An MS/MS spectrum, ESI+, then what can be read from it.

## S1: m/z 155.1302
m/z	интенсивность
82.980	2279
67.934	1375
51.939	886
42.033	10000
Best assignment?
Ion C7H15N4+, likely [M+H]+ of C7H14N4; structure open. Confidence 0.77. Retention time: 13.4 min.
Possible structures for C7H14N4 [M+H]+ (probability): Guancydine, CCC(C)(C)NC(=N)NC#N, p=0.40 | 2,4,9-triazatricyclo[3.3.1.13,7]decan-7-amine, NC12CC3NC(C1)NC(C2)N3, p=0.07 | 1,4-dimethyl-1,4-diazepane-5,7-diimine, CN1CCN(C)C(=N)CC1=N, p=0.03 | other, p=0.50

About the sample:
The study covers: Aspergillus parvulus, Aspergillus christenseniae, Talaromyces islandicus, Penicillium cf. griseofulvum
Acquired on: 6545 Q-TOF LC/MS
Study design: Screening of filamentous fungi for production of quinones (toluquinone, terreic acid, anthraquinones) on several agar and liquid media. Extracts of colonies, agar or supernatant were analysed by UHPLC-DAD-QTOF MS to see which strains and media yield the quinones.
Dataset: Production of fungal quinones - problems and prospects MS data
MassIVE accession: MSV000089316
